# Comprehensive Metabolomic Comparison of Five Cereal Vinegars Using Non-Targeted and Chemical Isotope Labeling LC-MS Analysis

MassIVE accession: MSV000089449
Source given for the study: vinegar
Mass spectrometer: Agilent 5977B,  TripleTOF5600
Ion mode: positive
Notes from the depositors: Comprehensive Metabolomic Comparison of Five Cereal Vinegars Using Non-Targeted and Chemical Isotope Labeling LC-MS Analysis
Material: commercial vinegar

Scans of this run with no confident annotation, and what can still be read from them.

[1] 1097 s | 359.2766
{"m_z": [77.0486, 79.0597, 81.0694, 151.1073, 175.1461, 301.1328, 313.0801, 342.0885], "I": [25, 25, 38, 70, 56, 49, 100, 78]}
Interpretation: Small ions: 151.1073 C5H15N2O3+, 81.0694 C6H9+. No confident formula. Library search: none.

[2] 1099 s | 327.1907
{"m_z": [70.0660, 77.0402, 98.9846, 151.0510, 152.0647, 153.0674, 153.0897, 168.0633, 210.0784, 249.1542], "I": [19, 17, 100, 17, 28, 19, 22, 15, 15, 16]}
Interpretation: Best ion formula, uncertain: C16H27N2O5+. The call may need more than this one scan. Much of the strong signal is not assigned to this ion.

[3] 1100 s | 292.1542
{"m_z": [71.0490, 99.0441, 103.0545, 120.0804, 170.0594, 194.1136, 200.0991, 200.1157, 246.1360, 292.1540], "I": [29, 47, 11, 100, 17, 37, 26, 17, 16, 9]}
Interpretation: Small ions: 120.0804 C8H10N+, 103.0545 C8H7+. Commonly read as 120.0804 (phenylalanine immonium), though other structures fit. No confident formula. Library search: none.

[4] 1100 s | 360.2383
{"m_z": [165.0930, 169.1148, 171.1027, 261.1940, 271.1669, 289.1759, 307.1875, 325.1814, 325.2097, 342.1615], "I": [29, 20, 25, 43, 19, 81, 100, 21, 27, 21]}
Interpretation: Best ion formula, uncertain: C18H34NO6+.

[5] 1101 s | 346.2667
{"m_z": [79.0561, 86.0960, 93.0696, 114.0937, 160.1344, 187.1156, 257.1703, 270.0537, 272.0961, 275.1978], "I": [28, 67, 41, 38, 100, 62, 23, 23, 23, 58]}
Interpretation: Small ions: 93.0696 C7H9+, 86.0960 C5H12N+. Commonly read as 86.0960 (leucine or isoleucine immonium), though other structures fit. No confident formula. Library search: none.

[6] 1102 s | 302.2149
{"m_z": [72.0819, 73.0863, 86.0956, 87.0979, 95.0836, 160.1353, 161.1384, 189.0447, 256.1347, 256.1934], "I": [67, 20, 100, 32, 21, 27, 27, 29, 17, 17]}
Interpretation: Small ions: 86.0956 C5H12N+, 72.0819 C4H10N+. Commonly read as 86.0956 (leucine or isoleucine immonium), though other structures fit. No confident formula. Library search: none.

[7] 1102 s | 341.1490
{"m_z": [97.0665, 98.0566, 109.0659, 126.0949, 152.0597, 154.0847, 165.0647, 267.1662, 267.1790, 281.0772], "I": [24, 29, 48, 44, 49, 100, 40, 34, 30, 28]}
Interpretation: Small ions: 109.0659 C7H9O+. No confident formula. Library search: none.

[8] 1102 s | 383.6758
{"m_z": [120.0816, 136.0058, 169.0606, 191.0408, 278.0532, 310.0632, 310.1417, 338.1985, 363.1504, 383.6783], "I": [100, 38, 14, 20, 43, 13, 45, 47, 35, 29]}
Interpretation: Small ions: 169.0606 C7H9N2O3+, 120.0816 C8H10N+. Commonly read as 120.0816 (phenylalanine immonium), though other structures fit. No confident formula. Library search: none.

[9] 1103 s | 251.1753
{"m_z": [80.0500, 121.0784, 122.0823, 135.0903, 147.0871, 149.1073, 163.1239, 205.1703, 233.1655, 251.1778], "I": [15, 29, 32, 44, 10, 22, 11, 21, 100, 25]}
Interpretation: Losses from the precursor: H2O to 233.1655, CH2O2 to 205.1703. Small ions: 149.1073 C9H13N2+, 80.0500 C5H6N+. No confident formula. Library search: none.

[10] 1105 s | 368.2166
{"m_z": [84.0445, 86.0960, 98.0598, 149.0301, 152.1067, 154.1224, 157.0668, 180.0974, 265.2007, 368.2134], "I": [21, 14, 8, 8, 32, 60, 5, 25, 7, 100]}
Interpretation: Small ions: 86.0960 C5H12N+, 84.0445 C4H6NO+. Commonly read as 86.0960 (leucine or isoleucine immonium), 84.0445 (glutamate or glutamine fragment), though other structures fit. Tentative formulas, best first: C18H30N3O5+, score 0.39. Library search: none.

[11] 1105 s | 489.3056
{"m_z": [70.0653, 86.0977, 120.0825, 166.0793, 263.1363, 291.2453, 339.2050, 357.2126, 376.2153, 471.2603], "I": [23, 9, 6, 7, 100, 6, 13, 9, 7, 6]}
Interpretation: C26H41N4O5+; most likely C26H40N4O5 as [M+H]+. No structure assigned. Class: Polypeptides. A better scan would help confirm this.
Annotated peaks: 70.0653: C4H8N+; 86.0977: C5H12N+; 263.1363: C9H19N4O5+; 291.2453: C18H31N2O+; 357.2126: C16H29N4O5+
Ranked candidates for C26H40N4O5 [M+H]+: 7% CCC(C)C(NC(=O)C(N)CC(C)C)C(=O)N1CCCC1C(=O)NC(Cc1ccccc1)C(=O)O (in silico); 4% CC(C)CC(N)C(=O)NC(CC(C)C)C(=O)N1CCCC1C(=O)NC(Cc1ccccc1)C(=O)O (in silico); 4% CCC(C)C(N)C(=O)NC(C(=O)N1CCCC1C(=O)NC(Cc1ccccc1)C(=O)O)C(C)CC (in silico); 85% other

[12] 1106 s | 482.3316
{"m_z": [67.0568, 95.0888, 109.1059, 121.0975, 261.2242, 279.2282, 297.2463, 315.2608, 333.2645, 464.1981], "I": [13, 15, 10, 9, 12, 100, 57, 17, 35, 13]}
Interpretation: No confident formula. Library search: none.

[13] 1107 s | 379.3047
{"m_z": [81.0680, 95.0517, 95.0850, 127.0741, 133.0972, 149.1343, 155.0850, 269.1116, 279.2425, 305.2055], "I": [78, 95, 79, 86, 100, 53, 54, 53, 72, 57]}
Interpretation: Small ions: 133.0972 C5H13N2O2+. No confident formula. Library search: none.

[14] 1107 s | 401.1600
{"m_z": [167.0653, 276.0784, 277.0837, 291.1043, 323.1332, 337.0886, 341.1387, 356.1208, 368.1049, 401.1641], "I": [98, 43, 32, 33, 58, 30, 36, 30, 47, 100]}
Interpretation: Losses from the precursor: C2H4O2 to 341.1387. No confident formula. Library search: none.

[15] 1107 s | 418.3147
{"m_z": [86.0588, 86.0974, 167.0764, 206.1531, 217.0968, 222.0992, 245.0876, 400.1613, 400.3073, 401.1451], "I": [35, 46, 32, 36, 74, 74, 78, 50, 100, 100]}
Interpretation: Losses from the precursor: H2O to 400.3073. Small ions: 86.0974 C5H12N+. Commonly read as 86.0974 (leucine or isoleucine immonium), though other structures fit. No confident formula. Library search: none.

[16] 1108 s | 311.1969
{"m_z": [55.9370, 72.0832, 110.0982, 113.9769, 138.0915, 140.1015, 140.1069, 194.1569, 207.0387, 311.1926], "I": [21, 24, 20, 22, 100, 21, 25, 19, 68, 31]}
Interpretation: Best ion formula, uncertain: C16H27N2O4+. Much of the strong signal is not assigned to this ion.

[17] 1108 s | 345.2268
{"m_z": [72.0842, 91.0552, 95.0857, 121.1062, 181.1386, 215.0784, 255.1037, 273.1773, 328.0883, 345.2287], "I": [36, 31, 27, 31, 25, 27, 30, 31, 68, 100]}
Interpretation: Small ions: 95.0857 C7H11+, 91.0552 C7H7+. Commonly read as 91.0552 (benzyl or tropylium), though other structures fit. No confident formula. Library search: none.

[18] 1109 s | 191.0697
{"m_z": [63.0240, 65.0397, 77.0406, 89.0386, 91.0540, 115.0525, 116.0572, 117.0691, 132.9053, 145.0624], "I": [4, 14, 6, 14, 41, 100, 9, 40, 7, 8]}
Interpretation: Best ion formula, uncertain: C11H11O3+. The call may need more than this one scan.
Annotated peaks: 65.0397: C5H5+; 89.0386: C7H5+; 91.0540: C7H7+; 117.0691: C9H9+

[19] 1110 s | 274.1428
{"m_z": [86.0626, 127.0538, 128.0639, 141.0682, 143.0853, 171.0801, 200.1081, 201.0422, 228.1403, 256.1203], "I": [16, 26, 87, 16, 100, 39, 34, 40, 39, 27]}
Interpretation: Small ions: 143.0853 C11H11+, 127.0538 C10H7+. No confident formula. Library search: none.

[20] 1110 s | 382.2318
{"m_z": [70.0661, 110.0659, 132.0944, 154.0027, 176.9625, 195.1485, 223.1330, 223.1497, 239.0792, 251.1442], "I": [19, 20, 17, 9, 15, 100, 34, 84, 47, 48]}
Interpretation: Small ions: 70.0661 C4H8N+. Commonly read as 70.0661 (proline immonium), though other structures fit. Tentative formulas, best first: C19H32N3O5+, score 0.10. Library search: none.

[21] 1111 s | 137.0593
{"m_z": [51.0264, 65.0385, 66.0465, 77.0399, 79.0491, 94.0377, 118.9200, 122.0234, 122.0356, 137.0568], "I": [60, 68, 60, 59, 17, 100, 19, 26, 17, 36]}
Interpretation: The ion is C8H9O2+. May be an in-source fragment. Much of the strong signal is not assigned to this ion.

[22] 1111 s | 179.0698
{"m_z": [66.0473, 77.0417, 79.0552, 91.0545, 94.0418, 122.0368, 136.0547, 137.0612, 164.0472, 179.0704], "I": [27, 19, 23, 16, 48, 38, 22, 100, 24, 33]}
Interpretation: C10H11O3+; most likely C10H10O3 as [M+H]+. No structure assigned.
Annotated peaks: 79.0552: C6H7+; 91.0545: C7H7+; 94.0418: C6H6O+•; 122.0368: C7H6O2+•; 164.0472: C9H8O3+•; 179.0704: precursor

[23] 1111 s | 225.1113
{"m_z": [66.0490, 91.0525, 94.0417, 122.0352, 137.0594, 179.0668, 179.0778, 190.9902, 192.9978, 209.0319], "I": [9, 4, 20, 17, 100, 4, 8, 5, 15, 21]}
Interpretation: Tentative formulas, best first: C12H17O4+, score 0.55. If right, neutral C12H16O4, [M+H]+. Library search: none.

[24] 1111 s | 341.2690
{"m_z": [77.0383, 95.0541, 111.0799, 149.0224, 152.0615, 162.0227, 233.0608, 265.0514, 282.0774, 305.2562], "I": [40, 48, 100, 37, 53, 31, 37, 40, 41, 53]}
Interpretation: Best ion formula, uncertain: C20H37O4+.

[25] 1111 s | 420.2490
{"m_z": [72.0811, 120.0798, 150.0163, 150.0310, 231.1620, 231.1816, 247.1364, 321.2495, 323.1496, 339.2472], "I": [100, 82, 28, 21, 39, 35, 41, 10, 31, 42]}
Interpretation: Small ions: 72.0811 C4H10N+. No confident formula. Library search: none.

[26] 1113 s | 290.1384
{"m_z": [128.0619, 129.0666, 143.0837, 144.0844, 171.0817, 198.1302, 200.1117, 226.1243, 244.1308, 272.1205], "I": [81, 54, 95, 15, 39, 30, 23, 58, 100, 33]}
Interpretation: Losses from the precursor: CH2O2 + H2O to 226.1243. No confident formula. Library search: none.

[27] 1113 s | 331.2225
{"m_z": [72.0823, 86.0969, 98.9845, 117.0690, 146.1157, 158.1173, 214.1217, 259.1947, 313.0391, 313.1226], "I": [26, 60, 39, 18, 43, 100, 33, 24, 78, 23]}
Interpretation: Small ions: 86.0969 C5H12N+. Commonly read as 86.0969 (leucine or isoleucine immonium), though other structures fit. No confident formula. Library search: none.

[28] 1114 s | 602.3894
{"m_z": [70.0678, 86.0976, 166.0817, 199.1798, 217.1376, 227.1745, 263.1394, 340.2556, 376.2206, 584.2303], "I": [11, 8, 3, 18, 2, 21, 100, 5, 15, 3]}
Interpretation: C32H52N5O6+; most likely C32H51N5O6 as [M+H]+. No structure assigned. Class: Polypeptides.
Annotated peaks: 86.0976: C5H12N+; 199.1798: C11H23N2O+; 263.1394: C14H19N2O3+; 340.2556: C13H34N5O5+; 376.2206: C15H30N5O6+

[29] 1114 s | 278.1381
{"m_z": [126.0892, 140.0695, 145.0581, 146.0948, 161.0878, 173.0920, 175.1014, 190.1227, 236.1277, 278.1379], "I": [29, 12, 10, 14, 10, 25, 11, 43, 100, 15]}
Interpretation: C15H20NO4+; most likely C15H19NO4 as [M+H]+. No structure assigned.
Annotated peaks: 190.1227: C12H16NO+; 236.1277: C13H18NO3+; 278.1379: precursor

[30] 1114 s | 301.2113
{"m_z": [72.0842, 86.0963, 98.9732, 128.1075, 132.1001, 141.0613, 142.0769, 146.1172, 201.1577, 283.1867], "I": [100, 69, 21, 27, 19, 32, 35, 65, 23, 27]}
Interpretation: Best ion formula, uncertain: C15H29N2O4+.
